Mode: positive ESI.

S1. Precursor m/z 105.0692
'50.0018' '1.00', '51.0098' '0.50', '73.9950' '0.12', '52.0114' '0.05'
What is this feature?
Best ion formula, uncertain: C8H9+. Much of the strong signal is not assigned to this ion. It comes off at 1.5 min.

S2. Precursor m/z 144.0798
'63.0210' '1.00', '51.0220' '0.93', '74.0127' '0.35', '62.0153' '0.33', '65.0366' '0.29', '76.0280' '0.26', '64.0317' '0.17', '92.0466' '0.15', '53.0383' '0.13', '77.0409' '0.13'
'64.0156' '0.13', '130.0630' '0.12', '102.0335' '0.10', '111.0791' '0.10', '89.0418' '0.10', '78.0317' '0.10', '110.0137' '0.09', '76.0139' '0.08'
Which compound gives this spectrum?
Ion formula C10H10N+; adduct and structure open. A better scan would help confirm this. Much of the strong signal is not assigned to this ion. It comes off at 1.6 min.

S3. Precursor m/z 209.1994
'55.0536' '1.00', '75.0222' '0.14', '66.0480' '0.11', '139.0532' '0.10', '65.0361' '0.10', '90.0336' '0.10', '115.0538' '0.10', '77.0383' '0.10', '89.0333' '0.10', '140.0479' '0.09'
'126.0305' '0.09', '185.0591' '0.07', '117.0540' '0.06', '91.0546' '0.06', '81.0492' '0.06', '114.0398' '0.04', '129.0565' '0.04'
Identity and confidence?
Ion formula C13H25N2+; adduct and structure open. A better scan would help confirm this. Confidence 0.96. It comes off at 1.6 min.
Peak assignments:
55.0536 C4H7+ (loss of C9H18N2)
77.0383 C6H5+ (loss of C7H20N2)
91.0546 C7H7+ (loss of C6H18N2)

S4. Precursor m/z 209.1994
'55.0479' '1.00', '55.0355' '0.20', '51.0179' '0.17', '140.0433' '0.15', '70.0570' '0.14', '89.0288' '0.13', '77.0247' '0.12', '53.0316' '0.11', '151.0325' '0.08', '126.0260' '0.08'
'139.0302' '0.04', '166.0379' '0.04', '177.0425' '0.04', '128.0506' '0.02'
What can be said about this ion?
Best ion formula, uncertain: C13H25N2+. A better scan would help confirm this. Much of the strong signal is not assigned to this ion. It comes off at 1.6 min.

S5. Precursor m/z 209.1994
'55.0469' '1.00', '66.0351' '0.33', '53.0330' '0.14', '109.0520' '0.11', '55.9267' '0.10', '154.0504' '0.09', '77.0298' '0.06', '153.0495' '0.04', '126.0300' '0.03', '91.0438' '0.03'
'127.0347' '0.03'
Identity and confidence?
Best ion formula, uncertain: C13H25N2+. A better scan would help confirm this. Much of the strong signal is not assigned to this ion. It comes off at 1.6 min.

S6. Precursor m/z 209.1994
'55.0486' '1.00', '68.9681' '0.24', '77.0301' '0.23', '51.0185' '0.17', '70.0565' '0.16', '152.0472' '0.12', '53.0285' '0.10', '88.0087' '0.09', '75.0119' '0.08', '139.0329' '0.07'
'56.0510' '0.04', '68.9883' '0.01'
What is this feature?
Best ion formula, uncertain: C13H25N2+. A better scan would help confirm this. Much of the strong signal is not assigned to this ion. It comes off at 1.6 min.

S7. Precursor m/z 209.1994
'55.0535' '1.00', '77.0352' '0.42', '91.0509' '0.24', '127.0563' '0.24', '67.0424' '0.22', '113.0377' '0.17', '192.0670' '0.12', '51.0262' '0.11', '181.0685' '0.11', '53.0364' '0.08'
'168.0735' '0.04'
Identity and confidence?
Ion formula C13H25N2+; adduct and structure open. A better scan would help confirm this. It comes off at 1.6 min.

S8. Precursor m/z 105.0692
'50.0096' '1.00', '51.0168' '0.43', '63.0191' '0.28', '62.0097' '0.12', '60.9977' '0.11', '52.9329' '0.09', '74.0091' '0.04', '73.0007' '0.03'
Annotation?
Ion formula C8H9+; adduct and structure open. Much of the strong signal is not assigned to this ion. It comes off at 1.6 min.

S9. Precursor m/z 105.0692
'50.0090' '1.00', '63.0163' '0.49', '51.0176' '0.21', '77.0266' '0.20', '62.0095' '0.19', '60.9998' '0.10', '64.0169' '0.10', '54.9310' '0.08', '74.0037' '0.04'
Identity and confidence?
Ion formula C8H9+; adduct and structure open. Much of the strong signal is not assigned to this ion. It comes off at 1.7 min.

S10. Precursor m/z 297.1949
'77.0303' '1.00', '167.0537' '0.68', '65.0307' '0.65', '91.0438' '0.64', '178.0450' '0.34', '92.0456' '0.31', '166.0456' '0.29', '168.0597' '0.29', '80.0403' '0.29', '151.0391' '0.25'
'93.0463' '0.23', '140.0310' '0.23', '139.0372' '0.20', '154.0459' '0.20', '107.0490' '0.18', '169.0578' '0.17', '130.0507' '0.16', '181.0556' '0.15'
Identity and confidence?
Ion formula C19H25N2O+; adduct and structure open. A better scan would help confirm this. Much of the strong signal is not assigned to this ion. It comes off at 1.7 min.

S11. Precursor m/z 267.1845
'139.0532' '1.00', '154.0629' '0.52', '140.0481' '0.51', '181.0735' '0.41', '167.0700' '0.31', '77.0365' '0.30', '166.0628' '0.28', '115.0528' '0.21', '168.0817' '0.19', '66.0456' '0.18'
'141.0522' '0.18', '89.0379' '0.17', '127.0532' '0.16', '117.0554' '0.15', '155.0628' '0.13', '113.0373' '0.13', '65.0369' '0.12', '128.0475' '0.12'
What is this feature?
Probably not a sample metabolite as such: calcium adduct ion, CaC14H29NO+. Confidence 0.55. It comes off at 1.7 min.

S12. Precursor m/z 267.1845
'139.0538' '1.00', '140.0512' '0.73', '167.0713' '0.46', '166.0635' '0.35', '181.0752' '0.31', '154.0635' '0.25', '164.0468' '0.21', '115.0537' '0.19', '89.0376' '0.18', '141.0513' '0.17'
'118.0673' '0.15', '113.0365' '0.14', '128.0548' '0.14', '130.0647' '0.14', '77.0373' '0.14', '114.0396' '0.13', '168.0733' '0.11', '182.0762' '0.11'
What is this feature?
Probably not a sample metabolite as such: calcium adduct ion, CaC14H29NO+. Confidence 0.55. It comes off at 1.7 min.

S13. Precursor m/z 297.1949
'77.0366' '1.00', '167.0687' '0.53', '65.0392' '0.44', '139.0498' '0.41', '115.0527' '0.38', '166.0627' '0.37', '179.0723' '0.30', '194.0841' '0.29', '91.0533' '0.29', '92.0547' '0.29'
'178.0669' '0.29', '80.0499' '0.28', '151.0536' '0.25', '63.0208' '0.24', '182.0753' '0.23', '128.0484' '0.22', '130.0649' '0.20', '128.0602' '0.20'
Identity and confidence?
Likely formula C19H24N2O ([M+H]+, ion C19H25N2O+). Much of the strong signal is not assigned to this ion. It comes off at 1.7 min.

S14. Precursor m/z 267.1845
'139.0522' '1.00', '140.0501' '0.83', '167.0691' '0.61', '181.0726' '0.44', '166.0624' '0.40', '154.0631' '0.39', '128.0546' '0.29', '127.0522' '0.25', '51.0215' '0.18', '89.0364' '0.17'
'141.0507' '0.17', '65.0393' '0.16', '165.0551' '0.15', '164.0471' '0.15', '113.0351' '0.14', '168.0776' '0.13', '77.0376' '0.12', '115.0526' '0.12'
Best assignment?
Probably not a sample metabolite as such: calcium adduct ion, CaC14H29NO+. Confidence 0.55. It comes off at 1.7 min.

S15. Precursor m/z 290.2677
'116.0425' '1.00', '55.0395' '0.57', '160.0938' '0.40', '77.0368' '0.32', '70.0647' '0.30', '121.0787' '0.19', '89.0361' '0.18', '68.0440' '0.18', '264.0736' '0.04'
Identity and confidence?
Best ion formula, uncertain: C16H36NO3+. A better scan would help confirm this. Much of the strong signal is not assigned to this ion. It comes off at 1.8 min.

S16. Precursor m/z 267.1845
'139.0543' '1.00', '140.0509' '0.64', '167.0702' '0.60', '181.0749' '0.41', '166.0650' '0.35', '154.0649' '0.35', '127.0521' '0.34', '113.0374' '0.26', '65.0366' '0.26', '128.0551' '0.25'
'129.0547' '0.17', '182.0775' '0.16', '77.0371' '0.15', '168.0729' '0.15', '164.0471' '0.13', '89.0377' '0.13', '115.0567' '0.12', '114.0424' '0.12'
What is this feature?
Probably not a sample metabolite as such: calcium adduct ion, CaC14H29NO+. Confidence 0.55. It comes off at 1.8 min.

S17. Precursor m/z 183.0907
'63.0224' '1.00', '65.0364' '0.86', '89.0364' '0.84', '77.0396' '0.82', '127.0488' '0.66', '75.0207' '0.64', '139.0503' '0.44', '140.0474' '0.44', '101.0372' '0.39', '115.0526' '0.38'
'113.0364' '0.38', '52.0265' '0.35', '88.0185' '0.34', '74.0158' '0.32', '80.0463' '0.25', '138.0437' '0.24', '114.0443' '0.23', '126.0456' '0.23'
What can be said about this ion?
Ion formula C12H11N2+; adduct and structure open. A better scan would help confirm this. Much of the strong signal is not assigned to this ion. It comes off at 1.8 min.

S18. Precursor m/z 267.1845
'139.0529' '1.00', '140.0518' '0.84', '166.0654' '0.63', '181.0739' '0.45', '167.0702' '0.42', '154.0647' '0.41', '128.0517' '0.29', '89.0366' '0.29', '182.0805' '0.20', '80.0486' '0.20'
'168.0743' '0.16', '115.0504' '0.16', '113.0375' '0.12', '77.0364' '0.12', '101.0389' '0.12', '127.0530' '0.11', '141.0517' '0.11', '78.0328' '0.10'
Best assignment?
Probably not a sample metabolite as such: calcium adduct ion, CaC14H29NO+. Confidence 0.55. It comes off at 1.8 min.

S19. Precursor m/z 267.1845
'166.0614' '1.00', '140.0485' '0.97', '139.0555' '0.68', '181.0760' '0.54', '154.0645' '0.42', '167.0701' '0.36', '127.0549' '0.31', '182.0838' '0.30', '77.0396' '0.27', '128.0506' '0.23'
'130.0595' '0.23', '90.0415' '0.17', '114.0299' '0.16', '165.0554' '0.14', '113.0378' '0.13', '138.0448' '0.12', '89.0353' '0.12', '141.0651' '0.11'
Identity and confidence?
Probably not a sample metabolite as such: calcium adduct ion, CaC14H29NO+. Confidence 0.55. It comes off at 1.8 min.

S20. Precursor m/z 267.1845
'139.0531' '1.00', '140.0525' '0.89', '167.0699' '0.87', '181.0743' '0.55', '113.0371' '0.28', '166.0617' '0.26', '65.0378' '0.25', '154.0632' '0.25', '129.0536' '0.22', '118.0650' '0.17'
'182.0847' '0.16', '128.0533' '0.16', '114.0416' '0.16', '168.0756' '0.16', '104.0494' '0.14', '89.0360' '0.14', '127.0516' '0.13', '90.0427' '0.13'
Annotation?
Probably not a sample metabolite as such: calcium adduct ion, CaC14H29NO+. Confidence 0.55. It comes off at 1.8 min.

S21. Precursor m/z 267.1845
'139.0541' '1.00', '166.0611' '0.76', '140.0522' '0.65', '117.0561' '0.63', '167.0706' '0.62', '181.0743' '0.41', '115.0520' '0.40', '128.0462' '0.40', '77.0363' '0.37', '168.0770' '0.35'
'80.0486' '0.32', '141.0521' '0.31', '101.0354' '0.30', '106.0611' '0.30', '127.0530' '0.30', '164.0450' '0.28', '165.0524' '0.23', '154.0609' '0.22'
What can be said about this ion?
Probably not a sample metabolite as such: calcium adduct ion, CaC14H29NO+. Confidence 0.55. It comes off at 1.8 min.

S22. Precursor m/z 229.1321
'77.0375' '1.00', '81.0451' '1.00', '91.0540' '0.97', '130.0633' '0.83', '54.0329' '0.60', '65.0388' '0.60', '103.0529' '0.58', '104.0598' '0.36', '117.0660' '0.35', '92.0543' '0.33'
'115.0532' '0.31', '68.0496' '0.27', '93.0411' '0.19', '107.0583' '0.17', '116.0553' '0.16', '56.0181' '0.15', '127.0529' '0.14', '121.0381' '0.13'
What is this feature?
Likely formula C14H16N2O ([M+H]+, ion C14H17N2O+). Confidence 0.79. It comes off at 1.8 min.
Possible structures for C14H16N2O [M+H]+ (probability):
0.13 1-(3-cyclopropylimidazol-4-yl)-2-phenylethanol, OC(Cc1ccccc1)c1cncn1C1CC1
0.87 not listed
Peak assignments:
54.0329 C3H4N+ (loss of C11H13NO)
65.0388 C5H5+ (loss of C9H12N2O)
68.0496 C4H6N+ (loss of C10H11NO)
77.0375 C6H5+ (loss of C8H12N2O)
81.0451 C4H5N2+ (loss of C10H12O)
91.0540 C7H7+ (loss of C7H10N2O)
103.0529 C8H7+ (loss of C6H10N2O)
115.0532 C9H7+ (loss of C5H10N2O)
121.0381 C6H5N2O+ (loss of C8H12)
127.0529 C10H7+ (loss of C4H10N2O)
130.0633 C9H8N+ (loss of C5H9NO)

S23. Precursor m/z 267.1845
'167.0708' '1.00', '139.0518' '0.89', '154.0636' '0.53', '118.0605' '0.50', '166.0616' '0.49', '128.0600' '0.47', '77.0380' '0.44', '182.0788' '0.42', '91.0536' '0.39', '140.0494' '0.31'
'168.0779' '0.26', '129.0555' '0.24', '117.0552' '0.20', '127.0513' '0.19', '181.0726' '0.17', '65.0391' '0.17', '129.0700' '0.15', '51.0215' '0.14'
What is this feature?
Probably not a sample metabolite as such: calcium adduct ion, CaC14H29NO+. Confidence 0.55. It comes off at 1.8 min.

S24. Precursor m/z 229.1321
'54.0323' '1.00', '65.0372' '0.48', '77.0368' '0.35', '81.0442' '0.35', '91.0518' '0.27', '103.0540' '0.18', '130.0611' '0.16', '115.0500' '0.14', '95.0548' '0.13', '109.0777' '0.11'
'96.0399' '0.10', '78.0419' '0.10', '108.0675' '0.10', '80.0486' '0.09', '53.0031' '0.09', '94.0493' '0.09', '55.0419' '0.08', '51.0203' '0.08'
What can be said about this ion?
Likely formula C14H16N2O ([M+H]+, ion C14H17N2O+). Confidence 0.80. It comes off at 1.8 min.
Possible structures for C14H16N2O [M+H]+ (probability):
0.13 1-(3-cyclopropylimidazol-4-yl)-2-phenylethanol, OC(Cc1ccccc1)c1cncn1C1CC1
0.87 not listed
Peak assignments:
53.0031 C3HO+ (loss of C11H16N2)
54.0323 C3H4N+ (loss of C11H13NO)
65.0372 C5H5+ (loss of C9H12N2O)
77.0368 C6H5+ (loss of C8H12N2O)
80.0486 C5H6N+ (loss of C9H11NO)
81.0442 C4H5N2+ (loss of C10H12O)
103.0540 C8H7+ (loss of C6H10N2O)

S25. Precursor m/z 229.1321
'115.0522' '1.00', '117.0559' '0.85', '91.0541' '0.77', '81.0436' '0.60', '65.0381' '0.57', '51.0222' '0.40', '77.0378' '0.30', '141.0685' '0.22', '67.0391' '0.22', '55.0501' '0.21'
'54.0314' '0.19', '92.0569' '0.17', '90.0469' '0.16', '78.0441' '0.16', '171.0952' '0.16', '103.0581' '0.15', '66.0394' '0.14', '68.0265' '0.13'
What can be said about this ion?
Best ion formula, uncertain: C14H17N2O+. Confidence 0.59. It comes off at 1.8 min.
Peak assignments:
51.0222 C4H3+ (loss of C10H14N2O)
65.0381 C5H5+ (loss of C9H12N2O)
77.0378 C6H5+ (loss of C8H12N2O)
81.0436 C4H5N2+ (loss of C10H12O)
91.0541 C7H7+ (loss of C7H10N2O)
115.0522 C9H7+ (loss of C5H10N2O)
141.0685 C11H9+ (loss of C3H8N2O)

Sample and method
Species: Antarctic bacteria
MS platform: Agilent QTOF
Sample metadata: medium: M2
Project: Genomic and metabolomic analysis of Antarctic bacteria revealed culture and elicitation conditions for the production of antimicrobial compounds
